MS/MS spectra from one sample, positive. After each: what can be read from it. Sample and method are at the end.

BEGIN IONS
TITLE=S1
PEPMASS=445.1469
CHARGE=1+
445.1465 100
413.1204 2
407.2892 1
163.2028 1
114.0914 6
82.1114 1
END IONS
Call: Small ions: 114.0914 C6H12NO+. Elutes at 3.5 min.

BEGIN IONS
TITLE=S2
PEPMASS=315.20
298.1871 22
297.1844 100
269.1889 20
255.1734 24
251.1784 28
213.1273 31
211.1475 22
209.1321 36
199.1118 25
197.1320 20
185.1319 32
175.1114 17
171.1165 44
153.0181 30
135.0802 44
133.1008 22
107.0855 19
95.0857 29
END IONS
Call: Small ions: 107.0855 C8H11+, 95.0857 C7H11+. Elutes at 3.6 min.

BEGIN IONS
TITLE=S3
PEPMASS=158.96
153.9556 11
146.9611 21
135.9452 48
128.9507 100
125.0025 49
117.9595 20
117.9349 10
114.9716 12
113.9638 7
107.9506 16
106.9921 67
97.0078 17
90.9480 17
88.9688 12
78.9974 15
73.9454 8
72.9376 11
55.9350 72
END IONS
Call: Likely inorganic or metal-containing ion. Elutes at 3.6 min.

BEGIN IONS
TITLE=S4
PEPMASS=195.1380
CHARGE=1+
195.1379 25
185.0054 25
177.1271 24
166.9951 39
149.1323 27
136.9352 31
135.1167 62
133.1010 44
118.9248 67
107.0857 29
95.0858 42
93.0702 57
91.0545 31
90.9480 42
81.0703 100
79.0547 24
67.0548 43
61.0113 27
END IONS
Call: Small ions: 149.1323 C11H17+, 135.1167 C10H15+, 133.1010 C10H13+, 107.0857 C8H11+, 95.0858 C7H11+, 93.0702 C7H9+, 91.0545 C7H7+, 81.0703 C6H9+, 79.0547 C6H7+, 67.0548 C5H7+. Elutes at 3.6 min.

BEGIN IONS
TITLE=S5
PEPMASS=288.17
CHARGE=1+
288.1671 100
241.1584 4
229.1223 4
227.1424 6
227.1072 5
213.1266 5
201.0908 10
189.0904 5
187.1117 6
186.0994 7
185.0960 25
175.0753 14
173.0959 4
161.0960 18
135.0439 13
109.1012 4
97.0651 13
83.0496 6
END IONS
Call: Small ions: 161.0960 C11H13O+, 109.1012 C8H13+, 97.0651 C6H9O+, 83.0496 C5H7O+. Elutes at 3.6 min.

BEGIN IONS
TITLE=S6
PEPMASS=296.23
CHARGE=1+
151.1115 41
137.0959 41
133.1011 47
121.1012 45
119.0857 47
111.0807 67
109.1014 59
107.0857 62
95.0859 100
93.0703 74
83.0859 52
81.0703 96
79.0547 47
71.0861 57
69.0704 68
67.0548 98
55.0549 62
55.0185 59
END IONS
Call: Composition C18H31O3+; not identified further. The selected precursor is its M+1 isotope peak. Elutes at 3.6 min.

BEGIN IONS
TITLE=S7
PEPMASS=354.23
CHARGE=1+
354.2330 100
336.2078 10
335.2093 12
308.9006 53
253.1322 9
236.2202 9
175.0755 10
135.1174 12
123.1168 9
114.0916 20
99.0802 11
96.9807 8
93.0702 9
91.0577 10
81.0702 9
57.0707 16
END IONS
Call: Small ions: 135.1174 C10H15+, 123.1168 C9H15+, 114.0916 C6H12NO+, 99.0802 C6H11O+, 93.0702 C7H9+, 81.0702 C6H9+. Elutes at 3.6 min.

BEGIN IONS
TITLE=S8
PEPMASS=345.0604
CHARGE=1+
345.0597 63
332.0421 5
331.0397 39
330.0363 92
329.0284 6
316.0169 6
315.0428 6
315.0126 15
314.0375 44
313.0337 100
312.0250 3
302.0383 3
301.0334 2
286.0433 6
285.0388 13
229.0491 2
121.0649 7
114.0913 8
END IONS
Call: Small ions: 121.0649 C8H9O+, 114.0913 C6H12NO+. Elutes at 3.6 min.

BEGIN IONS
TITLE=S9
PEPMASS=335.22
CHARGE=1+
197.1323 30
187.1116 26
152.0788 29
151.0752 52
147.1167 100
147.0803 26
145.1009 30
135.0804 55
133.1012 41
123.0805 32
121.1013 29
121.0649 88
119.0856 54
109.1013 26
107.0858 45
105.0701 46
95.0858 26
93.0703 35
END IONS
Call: Small ions: 147.1167 C11H15+, 147.0803 C10H11O+, 135.0804 C9H11O+, 133.1012 C10H13+, 123.0805 C8H11O+, 121.1013 C9H13+, 121.0649 C8H9O+, 119.0856 C9H11+, 109.1013 C8H13+, 107.0858 C8H11+, 105.0701 C8H9+, 95.0858 C7H11+, 93.0703 C7H9+. Elutes at 3.6 min.

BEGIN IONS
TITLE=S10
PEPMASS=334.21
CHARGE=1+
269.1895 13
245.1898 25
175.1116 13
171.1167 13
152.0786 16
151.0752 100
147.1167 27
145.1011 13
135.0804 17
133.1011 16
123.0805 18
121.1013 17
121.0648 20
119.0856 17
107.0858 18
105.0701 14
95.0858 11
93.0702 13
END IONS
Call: Small ions: 147.1167 C11H15+, 135.0804 C9H11O+, 133.1011 C10H13+, 123.0805 C8H11O+, 121.1013 C9H13+, 121.0648 C8H9O+, 119.0856 C9H11+, 107.0858 C8H11+, 105.0701 C8H9+, 95.0858 C7H11+, 93.0702 C7H9+. Elutes at 3.6 min.

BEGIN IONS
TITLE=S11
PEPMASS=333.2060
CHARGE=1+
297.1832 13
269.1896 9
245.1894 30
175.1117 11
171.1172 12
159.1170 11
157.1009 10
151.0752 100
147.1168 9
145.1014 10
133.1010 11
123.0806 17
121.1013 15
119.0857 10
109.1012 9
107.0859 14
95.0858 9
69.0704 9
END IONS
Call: Small ions: 171.1172 C13H15+, 159.1170 C12H15+, 147.1168 C11H15+, 145.1014 C11H13+, 133.1010 C10H13+, 123.0806 C8H11O+, 121.1013 C9H13+, 119.0857 C9H11+, 109.1012 C8H13+, 107.0859 C8H11+, 95.0858 C7H11+, 69.0704 C5H9+. Elutes at 3.6 min.

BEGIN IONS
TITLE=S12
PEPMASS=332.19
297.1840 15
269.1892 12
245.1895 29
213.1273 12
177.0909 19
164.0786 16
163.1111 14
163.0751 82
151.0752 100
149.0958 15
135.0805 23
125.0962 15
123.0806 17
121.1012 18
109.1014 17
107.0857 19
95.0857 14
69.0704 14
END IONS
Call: Small ions: 125.0962 C8H13O+, 123.0806 C8H11O+, 121.1012 C9H13+, 109.1014 C8H13+, 107.0857 C8H11+, 95.0857 C7H11+, 69.0704 C5H9+. Elutes at 3.6 min.

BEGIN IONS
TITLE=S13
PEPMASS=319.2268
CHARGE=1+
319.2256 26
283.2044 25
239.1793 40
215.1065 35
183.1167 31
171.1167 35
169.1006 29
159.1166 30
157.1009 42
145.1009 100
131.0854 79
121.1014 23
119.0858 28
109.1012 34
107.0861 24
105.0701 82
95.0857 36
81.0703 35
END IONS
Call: Small ions: 171.1167 C13H15+, 131.0854 C10H11+, 121.1014 C9H13+, 119.0858 C9H11+, 109.1012 C8H13+, 107.0861 C8H11+, 105.0701 C8H9+, 95.0857 C7H11+, 81.0703 C6H9+. Elutes at 3.7 min.

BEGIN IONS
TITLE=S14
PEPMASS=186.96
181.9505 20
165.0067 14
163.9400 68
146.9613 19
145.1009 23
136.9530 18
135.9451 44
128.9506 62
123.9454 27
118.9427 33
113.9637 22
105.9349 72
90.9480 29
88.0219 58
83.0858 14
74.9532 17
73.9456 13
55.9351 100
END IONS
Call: Likely inorganic or metal-containing ion. Elutes at 3.7 min.

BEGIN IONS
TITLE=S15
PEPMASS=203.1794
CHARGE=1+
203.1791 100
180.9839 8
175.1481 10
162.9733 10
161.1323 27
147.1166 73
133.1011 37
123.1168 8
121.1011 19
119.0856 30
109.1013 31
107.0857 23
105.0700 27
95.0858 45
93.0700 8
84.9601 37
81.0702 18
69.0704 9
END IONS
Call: Small ions: 133.1011 C10H13+, 123.1168 C9H15+, 121.1011 C9H13+, 119.0856 C9H11+, 109.1013 C8H13+, 107.0857 C8H11+, 105.0700 C8H9+, 95.0858 C7H11+, 93.0700 C7H9+, 81.0702 C6H9+, 69.0704 C5H9+. Elutes at 3.7 min.

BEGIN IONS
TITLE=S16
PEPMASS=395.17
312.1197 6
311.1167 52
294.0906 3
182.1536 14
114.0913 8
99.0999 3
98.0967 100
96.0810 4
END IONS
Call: Small ions: 114.0913 C6H12NO+, 98.0967 C6H12N+. Elutes at 3.7 min.

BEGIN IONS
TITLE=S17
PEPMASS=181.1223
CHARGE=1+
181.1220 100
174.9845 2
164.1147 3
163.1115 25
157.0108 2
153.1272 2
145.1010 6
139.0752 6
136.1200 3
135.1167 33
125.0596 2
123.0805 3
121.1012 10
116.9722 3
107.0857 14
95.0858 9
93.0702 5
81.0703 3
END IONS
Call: Small ions: 135.1167 C10H15+, 125.0596 C7H9O2+, 123.0805 C8H11O+, 121.1012 C9H13+, 107.0857 C8H11+, 95.0858 C7H11+, 93.0702 C7H9+, 81.0703 C6H9+. Elutes at 3.7 min.

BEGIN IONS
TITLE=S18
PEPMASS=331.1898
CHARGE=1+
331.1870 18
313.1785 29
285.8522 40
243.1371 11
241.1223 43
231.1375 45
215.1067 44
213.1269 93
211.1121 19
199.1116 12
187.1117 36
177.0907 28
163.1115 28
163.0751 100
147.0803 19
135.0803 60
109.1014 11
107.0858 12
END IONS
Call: Small ions: 147.0803 C10H11O+, 135.0803 C9H11O+, 109.1014 C8H13+, 107.0858 C8H11+. Elutes at 3.7 min.

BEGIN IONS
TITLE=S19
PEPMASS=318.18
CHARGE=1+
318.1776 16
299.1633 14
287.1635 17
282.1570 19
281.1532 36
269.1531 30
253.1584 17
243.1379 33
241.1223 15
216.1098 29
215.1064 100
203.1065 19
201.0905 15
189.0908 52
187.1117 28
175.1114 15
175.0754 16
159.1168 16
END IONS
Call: Likely calcium adduct ion: CaC11H31N2O4Na+. Elutes at 3.7 min.

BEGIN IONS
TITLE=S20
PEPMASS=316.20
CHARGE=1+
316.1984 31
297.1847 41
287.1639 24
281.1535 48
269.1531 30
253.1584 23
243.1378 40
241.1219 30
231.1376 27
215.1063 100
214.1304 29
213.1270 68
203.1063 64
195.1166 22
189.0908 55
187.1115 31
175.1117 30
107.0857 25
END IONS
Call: Small ions: 107.0857 C8H11+. Elutes at 3.7 min.

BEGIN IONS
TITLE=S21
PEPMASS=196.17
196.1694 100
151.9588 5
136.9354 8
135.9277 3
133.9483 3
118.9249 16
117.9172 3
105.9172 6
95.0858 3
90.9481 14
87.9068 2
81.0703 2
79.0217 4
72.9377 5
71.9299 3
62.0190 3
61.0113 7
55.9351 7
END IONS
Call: Small ions: 95.0858 C7H11+, 81.0703 C6H9+. Elutes at 3.7 min.

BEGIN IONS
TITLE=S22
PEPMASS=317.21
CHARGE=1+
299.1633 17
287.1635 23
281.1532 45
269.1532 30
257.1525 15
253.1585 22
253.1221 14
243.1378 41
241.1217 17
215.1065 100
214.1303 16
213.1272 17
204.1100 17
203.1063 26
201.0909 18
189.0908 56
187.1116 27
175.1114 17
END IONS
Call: No annotation. Elutes at 3.7 min.

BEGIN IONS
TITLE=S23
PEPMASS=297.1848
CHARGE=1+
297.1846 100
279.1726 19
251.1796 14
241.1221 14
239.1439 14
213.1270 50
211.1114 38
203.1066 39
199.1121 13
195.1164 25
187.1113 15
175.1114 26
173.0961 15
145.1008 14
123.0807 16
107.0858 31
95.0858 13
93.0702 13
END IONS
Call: Small ions: 123.0807 C8H11O+, 107.0858 C8H11+, 95.0858 C7H11+, 93.0702 C7H9+. Elutes at 3.7 min.

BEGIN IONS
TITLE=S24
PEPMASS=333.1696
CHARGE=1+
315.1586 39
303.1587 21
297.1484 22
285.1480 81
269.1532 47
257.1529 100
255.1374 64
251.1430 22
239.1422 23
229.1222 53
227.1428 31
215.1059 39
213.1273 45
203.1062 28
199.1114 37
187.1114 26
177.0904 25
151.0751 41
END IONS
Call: Unassigned. Elutes at 3.7 min.

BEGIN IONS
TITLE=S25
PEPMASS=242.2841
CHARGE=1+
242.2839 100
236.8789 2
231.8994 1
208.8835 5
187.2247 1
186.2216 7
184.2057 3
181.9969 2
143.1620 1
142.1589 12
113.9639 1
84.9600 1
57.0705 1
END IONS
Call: Small ions: 142.1589 C9H20N+. Elutes at 3.7 min.

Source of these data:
Source: Euphorbiaceae
Instrument: Q-Exactive Plus
Preparation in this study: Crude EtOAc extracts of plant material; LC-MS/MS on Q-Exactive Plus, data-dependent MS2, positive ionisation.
Method: Q-Exactive Plus, ddMS2, positive mode
Material: plant crude extract
Extract: ethyl acetate
Setting: New Caledonia
Study: New Caledonian Euphorbiaceae part2
